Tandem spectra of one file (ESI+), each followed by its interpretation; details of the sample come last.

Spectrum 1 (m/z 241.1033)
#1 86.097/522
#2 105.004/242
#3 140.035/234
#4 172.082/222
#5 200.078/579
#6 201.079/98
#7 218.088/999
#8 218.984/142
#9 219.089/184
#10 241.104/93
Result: Unassigned. tR 23 s.

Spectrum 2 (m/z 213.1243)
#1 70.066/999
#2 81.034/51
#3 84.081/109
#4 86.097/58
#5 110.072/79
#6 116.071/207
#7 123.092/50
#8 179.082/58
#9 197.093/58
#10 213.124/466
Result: [M+H]+ of C10H16N2O3; probably Pro-Pro, O=C(O)C1CCCN1C(=O)C1CCCN1 or a near isomer. Class: Carboxylic acids and derivatives. tR 22 s.
Annotated peaks: m/z 213.124 C10H17N2O3+ precursor; m/z 197.093 C9H13N2O3+ (loss of CH4); m/z 179.082 C9H11N2O2+ (loss of CH6O); m/z 123.092 C7H11N2+ (loss of C3H6O3); m/z 116.071 C5H10NO2+ (loss of C5H7NO); m/z 86.097 C5H12N+ (loss of C5H5NO3); m/z 84.081 C5H10N+ (loss of C5H7NO3); m/z 81.034 C5H5O+ (loss of C5H12N2O2); m/z 70.066 C4H8N+ (loss of C6H9NO3)
Candidates for C10H16N2O3 [M+H]+, with the chance of each: Pro-Pro, O=C(O)C1CCCN1C(=O)C1CCCN1, p=0.72; none of these, p=0.28

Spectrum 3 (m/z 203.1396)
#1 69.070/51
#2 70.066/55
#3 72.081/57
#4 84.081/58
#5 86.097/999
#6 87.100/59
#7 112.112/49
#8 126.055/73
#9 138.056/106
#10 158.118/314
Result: C9H19N2O3+; most likely C9H18N2O3 as [M+H]+. No structure assigned. Class: Carboxylic acids and derivatives. tR 23 s.
Annotated peaks: m/z 158.118 C8H16NO2+ (loss of CH3NO); m/z 126.055 C6H8NO2+ (loss of C3H11NO); m/z 112.112 C7H14N+ (loss of C2H5NO3); m/z 86.097 C5H12N+ (loss of C4H7NO3); m/z 84.081 C5H10N+ (loss of C4H9NO3); m/z 72.081 C4H10N+ (loss of C5H9NO3); m/z 70.066 C4H8N+ (loss of C5H11NO3); m/z 69.070 C5H9+ (loss of C4H10N2O3)

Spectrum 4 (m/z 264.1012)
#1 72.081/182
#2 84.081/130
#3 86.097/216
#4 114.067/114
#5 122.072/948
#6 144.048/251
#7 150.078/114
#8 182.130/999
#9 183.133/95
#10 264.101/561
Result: Low-mass fragments fit 150.078 C6H8N5+, 122.072 C6H8N3+, 114.067 C4H8N3O+, 86.097 C5H12N+, 84.081 C5H10N+, 72.081 C4H10N+. Possible markers: 86.097 (leucine or isoleucine immonium). Tentative formulas, best first: C9H18N3O4S+, score 0.41. tR 41 s.

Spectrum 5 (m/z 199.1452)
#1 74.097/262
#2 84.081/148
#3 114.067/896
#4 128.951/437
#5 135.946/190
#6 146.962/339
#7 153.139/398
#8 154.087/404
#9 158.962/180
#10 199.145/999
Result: Best ion formula, uncertain: C10H19N2O2+. This spectrum alone may not be enough to confirm it. tR 70 s.

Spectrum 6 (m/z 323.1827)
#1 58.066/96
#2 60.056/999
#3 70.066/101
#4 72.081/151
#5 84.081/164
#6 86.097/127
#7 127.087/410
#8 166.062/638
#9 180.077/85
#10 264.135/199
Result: Low-mass fragments fit 127.087 C6H11N2O+, 86.097 C5H12N+, 84.081 C5H10N+, 72.081 C4H10N+, 70.066 C4H8N+, 58.066 C3H8N+. Possible markers: 84.081 (lysine or pipecolate immonium). Tentative formulas, best first: C14H23N6O3+, score 0.31. tR 52 s.

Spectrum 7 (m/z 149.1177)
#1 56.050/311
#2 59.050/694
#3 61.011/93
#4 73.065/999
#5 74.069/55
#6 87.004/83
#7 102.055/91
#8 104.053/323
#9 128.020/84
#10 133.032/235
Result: Best ion formula, uncertain: C7H17O3+. tR 94 s.
Annotated peaks: m/z 73.065 C4H9O+ (loss of C3H8O2); m/z 59.050 C3H7O+ (loss of C4H10O2)

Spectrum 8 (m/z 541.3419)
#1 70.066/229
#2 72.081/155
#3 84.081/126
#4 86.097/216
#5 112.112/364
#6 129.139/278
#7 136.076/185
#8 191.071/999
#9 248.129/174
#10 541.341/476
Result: C30H45N4O5+; most likely C30H44N4O5 as [M+H]+. No structure assigned. tR 126 s.
Annotated peaks: m/z 541.341 C30H45N4O5+ precursor; m/z 248.129 C14H18NO3+; m/z 191.071 C11H11O3+; m/z 136.076 C8H10NO+; m/z 129.139 C7H17N2+; m/z 112.112 C7H14N+; m/z 86.097 C5H12N+; m/z 84.081 C5H10N+; m/z 72.081 C4H10N+; m/z 70.066 C4H8N+

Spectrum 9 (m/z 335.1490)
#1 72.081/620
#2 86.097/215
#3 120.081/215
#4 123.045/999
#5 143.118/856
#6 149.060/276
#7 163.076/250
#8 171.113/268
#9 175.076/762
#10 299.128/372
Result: Mass differences fit 2 H2O to 299.128. Low-mass fragments fit 171.113 C8H15N2O2+, 143.118 C7H15N2O+, 123.045 C7H7O2+, 120.081 C8H10N+, 86.097 C5H12N+, 72.081 C4H10N+. Possible markers: 120.081 (phenylalanine immonium), 86.097 (leucine or isoleucine immonium). tR 125 s.

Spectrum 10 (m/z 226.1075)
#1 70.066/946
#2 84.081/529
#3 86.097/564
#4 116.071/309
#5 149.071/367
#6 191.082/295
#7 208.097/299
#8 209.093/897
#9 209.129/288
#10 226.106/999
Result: Mass differences fit H2O to 208.097. Low-mass fragments fit 116.071 C5H10NO2+, 86.097 C5H12N+, 84.081 C5H10N+, 70.066 C4H8N+. Possible markers: 86.097 (leucine or isoleucine immonium), 84.081 (lysine or pipecolate immonium), 70.066 (proline immonium). tR 37 s.

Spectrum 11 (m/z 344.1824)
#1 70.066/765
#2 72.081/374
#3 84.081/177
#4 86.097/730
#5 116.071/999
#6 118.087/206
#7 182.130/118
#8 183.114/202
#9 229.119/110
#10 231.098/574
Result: [M+H]+ of C15H25N3O6; a weak lead is Leu-Asp-Pro, CC(C)CC(N)C(=O)NC(CC(=O)O)C(=O)N1CCCC1C(=O)O or something close to it. tR 48 s.
Annotated peaks: m/z 231.098 C9H15N2O5+ (loss of C6H11NO); m/z 229.119 C10H17N2O4+ (loss of C5H9NO2); m/z 183.114 C9H15N2O2+ (loss of C6H11NO4); m/z 182.130 C9H16N3O+ (loss of C6H10O5); m/z 118.087 C5H12NO2+; m/z 116.071 C5H10NO2+; m/z 86.097 C5H12N+; m/z 84.081 C5H10N+; m/z 72.081 C4H10N+; m/z 70.066 C4H8N+
Candidates for C15H25N3O6 [M+H]+, with the chance of each: Leu-Asp-Pro, CC(C)CC(N)C(=O)NC(CC(=O)O)C(=O)N1CCCC1C(=O)O, p=0.18; Ile-Asp-Pro, CCC(C)C(N)C(=O)NC(CC(=O)O)C(=O)N1CCCC1C(=O)O, p=0.08; none of these, p=0.74

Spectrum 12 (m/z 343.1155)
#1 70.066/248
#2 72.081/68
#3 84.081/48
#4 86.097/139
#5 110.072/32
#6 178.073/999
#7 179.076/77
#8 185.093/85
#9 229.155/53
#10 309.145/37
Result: Low-mass fragments fit 86.097 C5H12N+, 72.081 C4H10N+, 70.066 C4H8N+. Possible markers: 70.066 (proline immonium). tR 88 s.

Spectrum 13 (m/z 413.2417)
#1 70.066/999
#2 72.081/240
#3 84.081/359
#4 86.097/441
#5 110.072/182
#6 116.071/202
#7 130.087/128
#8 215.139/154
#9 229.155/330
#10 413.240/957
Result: Low-mass fragments fit 130.087 C6H12NO2+, 116.071 C5H10NO2+, 110.072 C5H8N3+, 86.097 C5H12N+, 84.081 C5H10N+, 72.081 C4H10N+, 70.066 C4H8N+. Possible markers: 110.072 (histidine immonium), 86.097 (leucine or isoleucine immonium), 84.081 (lysine or pipecolate immonium). tR 83 s.

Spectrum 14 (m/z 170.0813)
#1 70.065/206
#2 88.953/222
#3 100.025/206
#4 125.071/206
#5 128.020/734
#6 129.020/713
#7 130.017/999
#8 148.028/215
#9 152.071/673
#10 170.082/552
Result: Best ion formula, uncertain: C8H12NO3+. This ion alone may not settle the call. Much of the strong signal is not assigned to this ion. tR 21 s.

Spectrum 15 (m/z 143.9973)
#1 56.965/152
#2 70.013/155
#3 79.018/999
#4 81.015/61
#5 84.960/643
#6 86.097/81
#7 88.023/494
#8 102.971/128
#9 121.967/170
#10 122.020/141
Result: Low-mass fragments fit 79.018 C5H3O+. tR 69 s.

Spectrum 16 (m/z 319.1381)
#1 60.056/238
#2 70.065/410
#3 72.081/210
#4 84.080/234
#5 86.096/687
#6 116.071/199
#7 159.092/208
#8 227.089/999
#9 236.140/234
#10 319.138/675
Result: Low-mass fragments fit 159.092 C10H11N2+, 116.071 C5H10NO2+, 86.096 C5H12N+, 84.080 C5H10N+, 72.081 C4H10N+, 70.065 C4H8N+. Possible markers: 159.092 (tryptophan immonium), 86.096 (leucine or isoleucine immonium), 84.080 (lysine or pipecolate immonium). tR 40 s.

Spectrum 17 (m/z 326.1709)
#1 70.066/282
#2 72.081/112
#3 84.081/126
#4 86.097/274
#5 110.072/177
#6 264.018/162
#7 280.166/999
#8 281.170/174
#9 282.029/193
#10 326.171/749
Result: C15H24N3O5+; most likely C15H23N3O5 as [M+H]+. No structure assigned. tR 101 s.
Annotated peaks: m/z 326.171 C15H24N3O5+ precursor; m/z 280.166 C14H22N3O3+ (loss of CH2O2); m/z 110.072 C5H8N3+; m/z 86.097 C5H12N+; m/z 84.081 C5H10N+; m/z 72.081 C4H10N+; m/z 70.066 C4H8N+

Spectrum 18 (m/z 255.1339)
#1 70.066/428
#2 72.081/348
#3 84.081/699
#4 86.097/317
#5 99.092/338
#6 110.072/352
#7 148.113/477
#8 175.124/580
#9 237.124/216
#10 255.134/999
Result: Best ion formula, uncertain: C12H19N2O4+. tR 46 s.
Annotated peaks: m/z 255.134 C12H19N2O4+ precursor; m/z 237.124 C12H17N2O3+ (loss of H2O); m/z 175.124 C11H15N2+ (loss of CH4O4); m/z 148.113 C10H14N+ (loss of C2H5NO4); m/z 99.092 C5H11N2+ (loss of C7H8O4); m/z 86.097 C5H12N+ (loss of C7H7NO4); m/z 84.081 C5H10N+ (loss of C7H9NO4); m/z 72.081 C4H10N+ (loss of C8H9NO4); m/z 70.066 C4H8N+ (loss of C8H11NO4)

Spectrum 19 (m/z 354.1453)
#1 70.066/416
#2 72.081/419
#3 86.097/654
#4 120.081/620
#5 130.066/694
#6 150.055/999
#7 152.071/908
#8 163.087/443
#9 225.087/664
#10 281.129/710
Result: [M+H]+ of C19H19N3O4; best candidate, uncertain: Cc1ncc(CO)c(C2NC(C(=O)O)Cc3c2[nH]c2ccccc32)c1O. tR 127 s.
Annotated peaks: m/z 281.129 C17H17N2O2+ (loss of C2H3NO2); m/z 225.087 C10H13N2O4+ (loss of C9H7N); m/z 163.087 C9H11N2O+ (loss of C10H9NO3); m/z 152.071 C8H10NO2+; m/z 150.055 C8H8NO2+; m/z 130.066 C9H8N+; m/z 120.081 C8H10N+; m/z 86.097 C5H12N+; m/z 72.081 C4H10N+; m/z 70.066 C4H8N+
Candidates for C19H19N3O4 [M+H]+, with the chance of each: Cc1ncc(CO)c(C2NC(C(=O)O)Cc3c2[nH]c2ccccc32)c1O, p=0.52; none of these, p=0.48

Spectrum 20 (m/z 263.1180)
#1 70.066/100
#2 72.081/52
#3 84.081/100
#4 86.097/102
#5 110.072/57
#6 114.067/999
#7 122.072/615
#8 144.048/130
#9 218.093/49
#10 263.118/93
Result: Best ion formula, uncertain: C17H15N2O+. This spectrum alone may not be enough to confirm it. Much of the strong signal is not assigned to this ion. tR 34 s.

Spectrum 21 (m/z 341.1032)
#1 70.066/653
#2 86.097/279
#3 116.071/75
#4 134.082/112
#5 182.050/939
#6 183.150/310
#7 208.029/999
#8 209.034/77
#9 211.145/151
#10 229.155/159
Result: Low-mass fragments fit 134.082 C5H12NO3+, 116.071 C5H10NO2+, 86.097 C5H12N+, 70.066 C4H8N+. Possible markers: 86.097 (leucine or isoleucine immonium), 70.066 (proline immonium). tR 144 s.

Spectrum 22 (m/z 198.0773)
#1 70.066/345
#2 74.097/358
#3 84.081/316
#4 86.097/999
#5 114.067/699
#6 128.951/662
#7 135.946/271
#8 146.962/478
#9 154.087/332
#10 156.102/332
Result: Best ion formula, uncertain: C9H12NO4+. This spectrum alone may not be enough to confirm it. tR 48 s.

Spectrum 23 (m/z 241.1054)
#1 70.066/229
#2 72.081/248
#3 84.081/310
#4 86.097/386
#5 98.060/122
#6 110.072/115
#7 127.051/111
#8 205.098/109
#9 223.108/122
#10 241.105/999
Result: Low-mass fragments fit 110.072 C5H8N3+, 98.060 C5H8NO+, 86.097 C5H12N+, 84.081 C5H10N+, 72.081 C4H10N+, 70.066 C4H8N+. Possible markers: 110.072 (histidine immonium), 86.097 (leucine or isoleucine immonium), 84.081 (lysine or pipecolate immonium). tR 60 s.

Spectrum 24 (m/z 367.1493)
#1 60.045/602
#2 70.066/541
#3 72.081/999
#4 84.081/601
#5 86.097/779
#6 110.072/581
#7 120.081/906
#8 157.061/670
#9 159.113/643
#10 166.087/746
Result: Low-mass fragments fit 159.113 C7H15N2O2+, 157.061 C6H9N2O3+, 120.081 C8H10N+, 110.072 C5H8N3+, 86.097 C5H12N+, 84.081 C5H10N+, 72.081 C4H10N+, 70.066 C4H8N+, 60.045 C2H6NO+. Possible markers: 120.081 (phenylalanine immonium), 110.072 (histidine immonium), 86.097 (leucine or isoleucine immonium). Tentative formulas, best first: C17H23N2O7+, score 0.08. tR 78 s.

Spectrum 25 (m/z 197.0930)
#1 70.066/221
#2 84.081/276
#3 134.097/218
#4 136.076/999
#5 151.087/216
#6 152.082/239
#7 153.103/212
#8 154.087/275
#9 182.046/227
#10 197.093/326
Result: C9H13N2O3+; most likely C9H12N2O3 as [M+H]+. No structure assigned. tR 59 s.
Annotated peaks: m/z 197.093 C9H13N2O3+ precursor; m/z 154.087 C8H12NO2+ (loss of HNCO); m/z 153.103 C8H13N2O+ (loss of CO2); m/z 151.087 C8H11N2O+ (loss of CH2O2); m/z 136.076 C8H10NO+ (loss of CH3NO2); m/z 84.081 C5H10N+ (loss of C4H3NO3); m/z 70.066 C4H8N+ (loss of C5H5NO3)

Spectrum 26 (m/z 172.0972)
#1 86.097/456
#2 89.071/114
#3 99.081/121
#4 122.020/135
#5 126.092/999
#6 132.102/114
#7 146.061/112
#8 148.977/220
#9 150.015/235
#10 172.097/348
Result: C8H14NO3+; most likely C8H13NO3 as [M+H]+. No structure assigned. tR 90 s.
Annotated peaks: m/z 172.097 C8H14NO3+ precursor; m/z 126.092 C7H12NO+ (loss of CH2O2); m/z 99.081 C6H11O+ (loss of C2H3NO2); m/z 86.097 C5H12N+ (loss of C3H2O3)

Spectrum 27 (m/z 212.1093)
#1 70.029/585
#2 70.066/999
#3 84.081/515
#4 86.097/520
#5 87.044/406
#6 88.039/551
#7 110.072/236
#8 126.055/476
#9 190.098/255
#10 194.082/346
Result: Low-mass fragments fit 86.097 C5H12N+, 84.081 C5H10N+, 70.066 C4H8N+, 70.029 C3H4NO+. Possible markers: 86.097 (leucine or isoleucine immonium), 84.081 (lysine or pipecolate immonium), 70.066 (proline immonium). tR 29 s.

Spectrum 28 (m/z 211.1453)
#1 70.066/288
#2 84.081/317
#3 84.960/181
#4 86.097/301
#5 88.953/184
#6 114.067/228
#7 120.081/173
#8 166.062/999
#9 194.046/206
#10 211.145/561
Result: Best ion formula, uncertain: C11H19N2O2+. tR 74 s.

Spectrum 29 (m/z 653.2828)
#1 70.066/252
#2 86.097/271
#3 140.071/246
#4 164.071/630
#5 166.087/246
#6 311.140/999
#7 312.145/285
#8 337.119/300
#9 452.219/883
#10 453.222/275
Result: Low-mass fragments fit 140.071 C7H10NO2+, 86.097 C5H12N+, 70.066 C4H8N+. Possible markers: 86.097 (leucine or isoleucine immonium), 70.066 (proline immonium). tR 141 s.

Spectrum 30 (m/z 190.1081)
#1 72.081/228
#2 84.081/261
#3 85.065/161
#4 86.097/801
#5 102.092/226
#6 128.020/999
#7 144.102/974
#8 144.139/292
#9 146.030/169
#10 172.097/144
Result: The ion is C8H16NO4+. Class: Carboxylic acids and derivatives. tR 28 s.
Annotated peaks: m/z 172.097 C8H14NO3+ (loss of H2O); m/z 144.102 C7H14NO2+ (loss of CH2O2); m/z 102.092 C5H12NO+ (loss of C3H4O3); m/z 86.097 C5H12N+ (loss of C3H4O4); m/z 85.065 C5H9O+ (loss of C3H7NO3); m/z 84.081 C5H10N+ (loss of C3H6O4); m/z 72.081 C4H10N+ (loss of C4H6O4)

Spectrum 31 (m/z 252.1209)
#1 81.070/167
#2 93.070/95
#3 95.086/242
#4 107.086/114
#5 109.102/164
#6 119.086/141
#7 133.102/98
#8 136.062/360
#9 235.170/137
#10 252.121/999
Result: The ion is C11H19NNaO4+. This ion alone may not settle the call. tR 136 s.
Annotated peaks: m/z 252.121 C11H19NNaO4+ precursor; m/z 133.102 C10H13+ (loss of CH6NNaO4); m/z 119.086 C9H11+ (loss of C2H8NNaO4); m/z 109.102 C8H13+ (loss of C3H6NNaO4); m/z 107.086 C8H11+ (loss of C3H8NNaO4); m/z 95.086 C7H11+ (loss of C4H8NNaO4); m/z 93.070 C7H9+ (loss of C4H10NNaO4); m/z 81.070 C6H9+ (loss of C5H10NNaO4)

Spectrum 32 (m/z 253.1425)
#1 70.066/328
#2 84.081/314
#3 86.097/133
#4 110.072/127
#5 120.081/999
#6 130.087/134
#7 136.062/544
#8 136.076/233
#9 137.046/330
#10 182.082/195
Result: Low-mass fragments fit 137.046 C5H5N4O+, 136.062 C5H6N5+, 130.087 C6H12NO2+, 120.081 C8H10N+, 110.072 C5H8N3+, 86.097 C5H12N+, 84.081 C5H10N+, 70.066 C4H8N+. Possible markers: 136.062 (protonated adenine), 120.081 (phenylalanine immonium), 84.081 (lysine or pipecolate immonium). tR 33 s.

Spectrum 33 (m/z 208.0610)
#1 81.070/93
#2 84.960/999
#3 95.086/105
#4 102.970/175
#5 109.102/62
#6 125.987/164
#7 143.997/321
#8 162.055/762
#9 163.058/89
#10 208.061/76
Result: C10H10NO4+; most likely C10H9NO4 as [M+H]+. No structure assigned. Much of the strong signal is not assigned to this ion. tR 114 s.

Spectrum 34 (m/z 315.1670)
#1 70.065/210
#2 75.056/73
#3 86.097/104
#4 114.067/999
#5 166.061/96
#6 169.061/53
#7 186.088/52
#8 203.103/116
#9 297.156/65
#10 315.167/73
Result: Best ion formula, uncertain: C13H23N4O5+. This spectrum alone may not be enough to confirm it. tR 40 s.
Annotated peaks: m/z 315.167 C13H23N4O5+ precursor; m/z 297.156 C13H21N4O4+ (loss of H2O); m/z 203.103 C8H15N2O4+ (loss of C5H8N2O); m/z 186.088 C7H12N3O3+ (loss of C6H11NO2); m/z 169.061 C7H9N2O3+ (loss of C6H14N2O2); m/z 166.061 C7H8N3O2+ (loss of C6H15NO3); m/z 114.067 C4H8N3O+; m/z 86.097 C5H12N+; m/z 75.056 C2H7N2O+; m/z 70.065 C4H8N+

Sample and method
Organism: Mus musculus
Instrument: Q Exactive
Material: feces
Title: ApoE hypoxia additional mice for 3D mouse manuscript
